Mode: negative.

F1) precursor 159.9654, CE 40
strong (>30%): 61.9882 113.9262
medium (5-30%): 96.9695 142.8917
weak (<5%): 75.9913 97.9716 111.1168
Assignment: Likely salt cluster ion: H3NO7P-. The spectrum may be mixed. tR 10.7 min.

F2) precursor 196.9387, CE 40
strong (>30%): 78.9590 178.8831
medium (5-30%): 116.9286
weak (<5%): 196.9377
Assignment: Likely Medronic acid, O=P(O)(O)CP(=O)(O)O (CH6O6P2, [M+Na-2H]-). Class: Organic phosphonic acids and derivatives. Another ion of the same compound would help confirm this. The spectrum may be mixed. tR 10.7 min.
Peak formulas, by exact mass: 196.9377: precursor | 78.9590: O3P- metaphosphate

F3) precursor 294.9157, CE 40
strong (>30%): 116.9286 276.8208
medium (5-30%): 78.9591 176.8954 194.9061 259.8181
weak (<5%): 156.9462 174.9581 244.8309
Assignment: Reads as inorganic or metal-containing ion. The spectrum may be mixed. tR 10.7 min.

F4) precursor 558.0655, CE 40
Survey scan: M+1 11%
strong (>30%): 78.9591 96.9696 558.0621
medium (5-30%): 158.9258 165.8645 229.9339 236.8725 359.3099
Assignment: Best ion formula, uncertain: C15H22N5O14P2-. tR 10.7 min.
Candidates for C15H23N5O14P2 [M-H]-, with the chance of each: Adenosine 5'-diphosphoribose, Nc1ncnc2c1ncn2C1OC(COP(=O)(O)OP(=O)(O)OCC2OC(O)C(O)C2O)C(O)C1O 0.17 | Nc1ncnc2c1ncn2C1OC(COP(=O)(OCC(O)C(O)C(O)C=O)OP(=O)(O)O)C(O)C1O 0.05 | other 0.78
Peak formulas, by exact mass: 558.0621: precursor | 229.9339: C2HNO10P- | 96.9696: H2O4P- | 78.9591: O3P-

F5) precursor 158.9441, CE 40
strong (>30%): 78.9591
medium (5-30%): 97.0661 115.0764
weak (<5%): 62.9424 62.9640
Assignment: Reads as inorganic or metal-containing ion. The spectrum may be mixed. tR 10.7 min.

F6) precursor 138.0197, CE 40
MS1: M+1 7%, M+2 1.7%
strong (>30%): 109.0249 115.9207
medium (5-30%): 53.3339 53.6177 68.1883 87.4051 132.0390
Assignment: Best ion formula, uncertain: C6H4NO3-. Much of the strong signal is not assigned to this ion. tR 10.7 min.

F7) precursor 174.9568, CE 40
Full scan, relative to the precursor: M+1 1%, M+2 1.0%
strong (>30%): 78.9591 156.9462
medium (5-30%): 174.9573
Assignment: Likely Medronic acid, O=P(O)(O)CP(=O)(O)O (CH6O6P2, [M-H]-). Class: Organic phosphonic acids and derivatives. tR 10.7 min.
Candidates for CH6O6P2 [M-H]-, with the chance of each: Medronic acid, O=P(O)(O)CP(=O)(O)O 0.81 | other 0.19
Peak formulas, by exact mass: 174.9573: precursor | 156.9462: CH3O5P2- (H2O lost) | 78.9591: O3P- metaphosphate

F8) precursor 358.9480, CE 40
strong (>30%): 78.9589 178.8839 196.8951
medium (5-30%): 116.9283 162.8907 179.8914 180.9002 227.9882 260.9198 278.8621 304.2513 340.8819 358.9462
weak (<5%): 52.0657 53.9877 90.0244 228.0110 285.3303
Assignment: Reads as inorganic or metal-containing ion. tR 10.7 min.

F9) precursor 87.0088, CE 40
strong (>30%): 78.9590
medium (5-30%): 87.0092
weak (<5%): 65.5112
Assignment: Best ion formula, uncertain: C3H3O3-. Another ion of the same compound would help confirm this. Much of the strong signal is not assigned to this ion. The spectrum may be mixed. tR 10.7 min.

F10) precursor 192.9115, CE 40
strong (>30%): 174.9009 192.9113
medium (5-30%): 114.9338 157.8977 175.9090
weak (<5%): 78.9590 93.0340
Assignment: Reads as inorganic or metal-containing ion. tR 10.7 min.

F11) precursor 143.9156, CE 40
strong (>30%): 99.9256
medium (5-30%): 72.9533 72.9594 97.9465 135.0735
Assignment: Reads as inorganic or metal-containing ion. tR 10.7 min.

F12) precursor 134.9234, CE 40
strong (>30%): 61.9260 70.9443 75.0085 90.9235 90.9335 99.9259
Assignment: Reads as inorganic or metal-containing ion. The spectrum may be mixed. tR 10.7 min.

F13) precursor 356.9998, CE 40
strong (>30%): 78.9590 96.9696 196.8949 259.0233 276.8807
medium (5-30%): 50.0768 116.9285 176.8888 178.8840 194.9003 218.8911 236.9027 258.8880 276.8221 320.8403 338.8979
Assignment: Likely formula C6H16O13P2 ([M-H]-, ion C6H15O13P2-). Much of the strong signal is not assigned to this ion. tR 10.7 min.

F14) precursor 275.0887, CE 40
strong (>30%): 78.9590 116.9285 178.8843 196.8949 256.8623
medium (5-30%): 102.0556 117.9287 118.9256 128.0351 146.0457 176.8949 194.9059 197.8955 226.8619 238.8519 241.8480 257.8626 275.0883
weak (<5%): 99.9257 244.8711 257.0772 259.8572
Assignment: Unknown. The spectrum may be mixed. tR 10.7 min.

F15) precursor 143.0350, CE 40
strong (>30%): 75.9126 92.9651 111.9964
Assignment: Best ion formula, uncertain: C6H7O4-. The spectrum may be mixed. tR 10.7 min.

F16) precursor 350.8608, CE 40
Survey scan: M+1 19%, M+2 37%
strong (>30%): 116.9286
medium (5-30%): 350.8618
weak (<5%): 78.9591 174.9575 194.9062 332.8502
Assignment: Reads as inorganic or metal-containing ion. tR 10.8 min.

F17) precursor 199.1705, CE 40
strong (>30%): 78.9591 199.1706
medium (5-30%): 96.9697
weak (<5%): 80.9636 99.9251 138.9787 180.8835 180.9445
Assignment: Best ion formula, uncertain: C12H23O2-. The spectrum may be mixed. tR 10.8 min.

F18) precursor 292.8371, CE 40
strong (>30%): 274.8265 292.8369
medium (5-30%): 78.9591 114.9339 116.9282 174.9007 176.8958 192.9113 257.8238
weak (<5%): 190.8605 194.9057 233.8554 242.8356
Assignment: Reads as inorganic or metal-containing ion. tR 10.8 min.

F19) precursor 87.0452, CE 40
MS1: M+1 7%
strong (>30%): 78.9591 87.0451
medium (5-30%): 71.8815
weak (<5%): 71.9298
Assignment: Best ion formula, uncertain: C4H7O2-. Much of the strong signal is not assigned to this ion. tR 10.8 min.

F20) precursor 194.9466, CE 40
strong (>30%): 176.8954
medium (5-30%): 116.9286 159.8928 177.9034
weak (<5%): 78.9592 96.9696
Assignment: Reads as inorganic or metal-containing ion. The spectrum may be mixed. tR 10.8 min.

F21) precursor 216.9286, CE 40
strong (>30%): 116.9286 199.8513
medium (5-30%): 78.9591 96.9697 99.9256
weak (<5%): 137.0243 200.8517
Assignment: Reads as inorganic or metal-containing ion. The spectrum may be mixed. tR 10.8 min.

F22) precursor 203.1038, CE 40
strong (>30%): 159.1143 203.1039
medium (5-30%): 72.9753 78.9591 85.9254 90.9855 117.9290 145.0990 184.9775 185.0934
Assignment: Tentatively CML - carboxymethyl lysine, NC(CCCCNCC(=O)O)C(=O)O (C8H16N2O4, [M-H]-). tR 10.8 min.

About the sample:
MS platform: Thermo Q Exactive HF-X Orbitrap
This injection: method: negative ion data-dependent MS/MS; run type: pooled QC; chromatography: HILIC; SeQuant ZIC- pHILIC (150 x 2.1mm,5um); material: Blood (serum)
Dataset: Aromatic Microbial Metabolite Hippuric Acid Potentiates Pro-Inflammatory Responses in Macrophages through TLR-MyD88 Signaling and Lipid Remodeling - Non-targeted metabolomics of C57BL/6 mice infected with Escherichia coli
